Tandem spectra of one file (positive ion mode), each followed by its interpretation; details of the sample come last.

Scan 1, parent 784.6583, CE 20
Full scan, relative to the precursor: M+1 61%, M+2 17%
107.086 13 C8H11+
109.103 19
121.103 27
123.118 16 C9H15+
133.103 5
135.109 7
135.118 13
137.135 10
145.102 7 C11H13+
147.111 9
147.117 9 C11H15+
149.132 11 C11H17+
149.139 8
151.075 100 C9H11O2+
152.080 10
161.132 7 C12H17+
163.150 10 C12H19+
173.133 7 C13H17+
175.150 13 C13H19+
177.166 6
184.071 13
187.146 8
189.168 6
191.106 60
192.109 6
203.181 7 C15H23+
205.123 19 C13H17O2+
215.182 8
217.199 5
219.137 7
227.176 8
229.199 5
258.236 10
269.229 6 C20H29+
749.616 21
750.627 10 C52H80NO2+ (loss of CH6O)
Annotation: Likely formula C53H82O3 ([M+NH4]+, ion C53H86NO3+). A better scan would help confirm this. Confidence 0.79. Retention time: 5.5 min.

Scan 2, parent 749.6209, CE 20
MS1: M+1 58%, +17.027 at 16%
107.085 7
109.101 28 C8H13+
119.086 6 C9H11+
121.099 7
121.106 10
123.114 11
135.117 9
137.132 15 C10H17+
147.116 12 C11H15+
151.075 86 C9H11O2+
161.131 6
163.152 12
165.093 7
173.097 7 C12H13O+
175.145 7
177.093 5
177.161 10
189.171 6
191.105 56
201.163 5
203.104 4
203.185 9
205.122 22 C13H17O2+
205.134 9
215.182 4
219.134 4
227.177 5
231.133 5
247.165 5
313.297 8
323.281 7
395.387 8
489.459 10
532.410 5
668.524 6
749.622 100 precursor
Annotation: Tentative composition C53H81O2+. Class: Prenol lipids. Confidence 0.86. Retention time: 5.5 min.
Chance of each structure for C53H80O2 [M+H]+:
  Plastoquinone, CC(C)=CCCC(C)=CCCC(C)=CCCC(C)=CCCC(C)=CCCC(C)=CCCC(C)=CCCC(C)=CCCC(C)=CCC1=CC(=O)C(C)=C(C)C1=O (0.39)
  CC(C)=CCCC(C)=CCCC(C)=CCCC(C)=CCCC(C)=CCCC=C(C)CCC(C)=CCCC(C)=CCCC(C)=CCC1=CC(=O)C(C)=C(C)C1=O (0.17)
  CC(C)=CCCC(C)=CCCC(C)=CCCC(C)=CCCC(C)=CCCC(C)=CCCC(C)=CCCC(C)=CCCC(C)=CCCC1=CC(=O)C=C(C)C1=O (0.06)
  something else (0.38)

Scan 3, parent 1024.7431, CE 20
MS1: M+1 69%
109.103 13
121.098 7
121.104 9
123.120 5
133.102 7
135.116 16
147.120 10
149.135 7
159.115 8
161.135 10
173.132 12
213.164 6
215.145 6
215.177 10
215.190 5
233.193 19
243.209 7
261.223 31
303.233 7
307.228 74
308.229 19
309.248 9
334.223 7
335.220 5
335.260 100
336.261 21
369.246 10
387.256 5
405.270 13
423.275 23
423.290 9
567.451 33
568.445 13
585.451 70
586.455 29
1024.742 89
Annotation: Small ions: 133.102 C10H13+, 109.103 C8H13+. No formula scored well. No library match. Retention time: 5.5 min.

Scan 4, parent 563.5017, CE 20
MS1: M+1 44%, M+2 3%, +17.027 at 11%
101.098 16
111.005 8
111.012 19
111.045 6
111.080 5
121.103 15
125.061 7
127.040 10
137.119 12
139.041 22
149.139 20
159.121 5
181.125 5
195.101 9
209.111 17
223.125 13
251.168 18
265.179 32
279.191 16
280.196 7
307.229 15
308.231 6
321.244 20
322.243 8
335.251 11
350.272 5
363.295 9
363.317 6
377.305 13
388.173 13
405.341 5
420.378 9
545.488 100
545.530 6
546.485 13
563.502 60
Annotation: Tentative composition C36H67O4+. A better scan would help confirm this. Retention time: 5.7 min.

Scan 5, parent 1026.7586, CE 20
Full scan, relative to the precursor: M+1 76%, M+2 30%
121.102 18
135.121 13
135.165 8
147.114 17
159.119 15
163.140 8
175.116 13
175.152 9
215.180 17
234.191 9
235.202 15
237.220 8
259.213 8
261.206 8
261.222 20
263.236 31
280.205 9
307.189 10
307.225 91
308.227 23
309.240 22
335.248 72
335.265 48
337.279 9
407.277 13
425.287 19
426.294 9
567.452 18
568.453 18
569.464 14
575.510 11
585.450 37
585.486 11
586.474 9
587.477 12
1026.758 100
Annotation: No formula scored well. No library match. Retention time: 5.8 min.

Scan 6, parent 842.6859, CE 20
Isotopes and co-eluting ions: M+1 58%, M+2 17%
121.100 3
123.121 3
135.120 4
147.113 5
149.129 2
161.135 8
175.146 2
235.214 2
243.208 3
273.264 2
285.255 3
371.243 6 C20H35O6+
383.367 100 C28H47+
384.373 28
Annotation: Tentatively CCCCCC=CCC=CCCCCCCCC(=O)OCC1OC(OC2CCC3(C)C(=CCC4C3CCC3(C)C(C(C)CCC(C)C(C)C)CCC43)C2)C(O)C(O)C1O or a related isomer (C52H88O7, [M+NH4]+). Class: Steroids and steroid derivatives. A better scan would help confirm this. Confidence 0.69. Retention time: 5.9 min.
Chance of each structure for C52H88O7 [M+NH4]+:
  CCCCCC=CCC=CCCCCCCCC(=O)OCC1OC(OC2CCC3(C)C(=CCC4C3CCC3(C)C(C(C)CCC(C)C(C)C)CCC43)C2)C(O)C(O)C1O (0.18)
  CCCCCCCC=CCCCCCCCC(=O)OCC1OC(OC2CCC3(C)C(=CCC4C3CCC3(C)C(C(C)C=CC(CC)C(C)C)CCC43)C2)C(O)C(O)C1O (0.07)
  CCCCCCCCC=CCCCCCCCC(=O)OCC1OC(OC2CCC3(C)C(=CCC4C3CCC3(C)C(C(C)C=CC(C)C(C)C)CCC43)C2)C(O)C(O)C1O (0.06)
  something else (0.69)

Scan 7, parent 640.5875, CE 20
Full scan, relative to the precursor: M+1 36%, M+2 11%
107.086 6 C8H11+
109.098 8
109.104 6
111.092 4
135.117 3
137.133 3
165.122 4
165.169 5
181.159 4
194.198 2
233.228 6 C17H29+
285.241 2
293.279 2
311.252 3
313.269 14
313.283 5
314.265 2
339.285 8
341.307 17 C21H41O3+
367.313 4
367.334 5
368.330 5
446.529 7
469.037 4
605.430 2
605.499 6
605.551 100 C39H73O4+ (loss of H2O + NH3)
606.555 42
607.565 7
608.559 2
Annotation: Likely formula C39H74O5 ([M+NH4]+, ion C39H78NO5+). Class: Glycerolipids. Confidence 0.97. Retention time: 6.0 min.

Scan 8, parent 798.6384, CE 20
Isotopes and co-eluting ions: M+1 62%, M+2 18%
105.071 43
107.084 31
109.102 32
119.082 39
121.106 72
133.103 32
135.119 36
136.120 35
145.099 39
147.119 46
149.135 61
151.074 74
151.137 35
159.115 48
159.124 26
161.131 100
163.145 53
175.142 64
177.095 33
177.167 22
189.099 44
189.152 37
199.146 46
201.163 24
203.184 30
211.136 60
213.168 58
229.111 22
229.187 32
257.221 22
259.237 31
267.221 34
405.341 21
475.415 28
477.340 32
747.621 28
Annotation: Small ions: 109.102 C8H13+, 105.071 C8H9+. No formula scored well. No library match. Retention time: 6.0 min.

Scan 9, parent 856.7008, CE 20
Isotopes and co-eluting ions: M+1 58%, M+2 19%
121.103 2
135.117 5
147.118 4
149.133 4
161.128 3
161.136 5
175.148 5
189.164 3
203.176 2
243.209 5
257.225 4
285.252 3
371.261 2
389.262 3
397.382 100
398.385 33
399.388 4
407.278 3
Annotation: Tentative composition C53H94NO7+. A better scan would help confirm this. Retention time: 6.0 min.

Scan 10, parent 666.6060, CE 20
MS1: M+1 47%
107.087 5
109.097 4
109.103 17
121.106 3
123.119 6
124.119 3
129.122 25
135.116 7
135.122 4
149.134 11
151.147 4
183.137 3
247.242 3
265.250 9
275.271 4
280.252 3
280.269 8
293.282 4
298.273 6
313.280 3
337.273 4 C21H37O3+
338.281 4
339.277 9
339.293 25 C21H39O3+
340.302 4
367.316 17
367.333 13
369.318 19
369.342 11
631.567 100 C41H75O4+ (loss of H2O + NH3)
631.620 5
632.575 66 C41H76O4+•
633.523 17
633.575 20 C40H75NO4+•
648.626 8
649.644 5
Annotation: The ion is C41H80NO5+. Class: Glycerolipids. A better scan would help confirm this. Confidence 0.95. Retention time: 6.1 min.

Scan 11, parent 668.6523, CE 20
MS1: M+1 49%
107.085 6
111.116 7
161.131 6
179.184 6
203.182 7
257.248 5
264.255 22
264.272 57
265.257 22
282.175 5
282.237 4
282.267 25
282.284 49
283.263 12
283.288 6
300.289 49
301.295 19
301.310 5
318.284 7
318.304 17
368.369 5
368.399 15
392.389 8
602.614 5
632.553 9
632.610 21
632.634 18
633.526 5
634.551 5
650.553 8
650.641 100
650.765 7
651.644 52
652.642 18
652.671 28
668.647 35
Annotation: Tentative composition C42H86NO4+. A better scan would help confirm this. Retention time: 6.2 min.

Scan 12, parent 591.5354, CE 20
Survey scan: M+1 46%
107.049 7 C7H7O+
111.011 5
111.117 4 C8H15+
121.106 9
122.099 6
127.050 5
135.081 7 C9H11O+
139.033 6
139.041 7
139.086 6
149.104 4
151.115 7
163.152 4
181.127 5
205.110 5
209.121 6
223.150 5 C17H19+
237.149 8 C14H21O3+
251.191 10
252.164 4
265.187 8
279.197 5 C17H27O3+
293.215 6
310.313 4
405.333 8
433.178 20
434.787 5
446.338 4
504.543 5
531.503 4
533.257 8
573.529 100 C38H69O3+ (loss of H2O)
574.490 5
574.530 25
575.479 5
591.529 15
Annotation: Tentative composition C38H71O4+. Confidence 0.77. Retention time: 6.2 min.

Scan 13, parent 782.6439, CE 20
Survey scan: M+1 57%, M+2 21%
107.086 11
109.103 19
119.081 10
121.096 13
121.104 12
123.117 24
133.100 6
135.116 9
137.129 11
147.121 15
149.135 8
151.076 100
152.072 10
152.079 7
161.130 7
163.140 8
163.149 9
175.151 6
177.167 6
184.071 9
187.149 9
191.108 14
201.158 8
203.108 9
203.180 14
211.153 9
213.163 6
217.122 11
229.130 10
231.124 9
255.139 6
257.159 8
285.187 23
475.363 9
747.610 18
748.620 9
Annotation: Losses from the precursor: H2O + NH3 to 747.610. Small ions: 163.149 C12H19+, 152.072 C8H10NO2+, 123.117 C9H15+, 119.081 C4H11N2O2+, 107.086 C8H11+. No formula scored well. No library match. Retention time: 6.3 min.

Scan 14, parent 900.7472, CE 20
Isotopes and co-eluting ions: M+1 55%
111.122 2
245.213 9 C14H29O3+
262.251 14
263.248 3
263.262 3
268.264 2
280.178 2
280.263 19 C18H34NO+
281.266 4
298.273 6
316.281 3
482.454 2
702.669 16 C50H86O+•
703.660 3
703.693 2
720.659 16
720.694 53 C46H90NO4+
721.696 34
722.690 9
738.526 3
738.620 2
738.690 100 C50H90O3+•
739.652 8 C45H87O7+
739.701 56 C50H91O3+
740.695 12
740.748 3
Annotation: Likely the lipid HexCer 46:1;O4 (C52H101NO10, [M+H]+). Confidence 0.87. Retention time: 6.3 min.

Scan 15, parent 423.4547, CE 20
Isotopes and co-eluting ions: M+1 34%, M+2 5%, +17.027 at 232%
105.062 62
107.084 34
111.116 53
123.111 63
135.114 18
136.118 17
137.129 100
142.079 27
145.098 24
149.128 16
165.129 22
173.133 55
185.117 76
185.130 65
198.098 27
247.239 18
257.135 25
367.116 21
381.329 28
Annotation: The ion is C29H59O+. Another ion of the same compound would help confirm this. Much of the strong signal is not assigned to this ion. Retention time: 6.4 min.

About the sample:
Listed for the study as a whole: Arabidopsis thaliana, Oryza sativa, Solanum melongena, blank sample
MS platform: Waters XEVO-G2QTOF
Project: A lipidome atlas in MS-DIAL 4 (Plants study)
